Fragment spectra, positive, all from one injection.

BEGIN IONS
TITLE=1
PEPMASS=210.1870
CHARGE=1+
95.086 9 C7H11+ loss of C6H13NO
109.102 8 C8H13+ loss of C5H11NO
111.081 2 C7H11O+ loss of C6H13N
114.092 6 C6H12NO+ loss of C7H12
119.086 2
128.108 4 C7H14NO+ loss of C6H10
133.102 3 C10H13+ loss of C3H11NO
135.118 2 C10H15+ loss of C3H9NO
147.118 2 C11H15+ loss of C2H9NO
149.134 3 C11H17+ loss of C2H7NO
151.149 6 C11H19+ loss of C2H5NO
175.149 34 C13H19+ loss of H2O + NH3
193.160 43 C13H21O+ loss of NH3
210.187 100 C13H24NO+ precursor
END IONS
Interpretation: A weak lead: FA 13:2 amide, C13H23NO, [M+H]+. Elutes at 1677 s.

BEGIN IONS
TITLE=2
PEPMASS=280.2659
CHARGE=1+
95.086 14 C7H11+ loss of C11H23NO
97.102 7 C7H13+ loss of C11H21NO
109.102 14 C8H13+ loss of C10H21NO
114.092 8 C6H12NO+ loss of C12H22
123.118 10 C9H15+ loss of C9H19NO
128.108 8 C7H14NO+ loss of C11H20
135.118 8 C10H15+ loss of C8H19NO
137.134 7 C10H17+ loss of C8H17NO
149.134 8 C11H17+ loss of C7H17NO
163.149 8 C12H19+ loss of C6H15NO
165.165 9 C12H21+ loss of C6H13NO
245.229 53 C18H29+ loss of H2O + NH3
263.239 78 C18H31O+ loss of NH3
280.266 100 C18H34NO+ precursor
END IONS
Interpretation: A weak lead: FA 18:2 amide, C18H33NO, [M+H]+. Elutes at 1703 s.

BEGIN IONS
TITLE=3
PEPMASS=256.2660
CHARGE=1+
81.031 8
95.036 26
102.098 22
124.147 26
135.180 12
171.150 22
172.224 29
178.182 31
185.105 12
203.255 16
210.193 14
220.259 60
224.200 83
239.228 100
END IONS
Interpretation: Formula: undetermined. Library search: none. Elutes at 1737 s.

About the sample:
Organism or sample type: Mus musculus
Instrument: LTQ Orbitrap Velos
Preparation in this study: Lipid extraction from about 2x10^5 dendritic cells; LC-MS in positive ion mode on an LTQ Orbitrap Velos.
Material: dendritic cells
Method: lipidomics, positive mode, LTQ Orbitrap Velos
Treatment: West Nile virus wild type (WNV-NY)
Time: 24 h
Study: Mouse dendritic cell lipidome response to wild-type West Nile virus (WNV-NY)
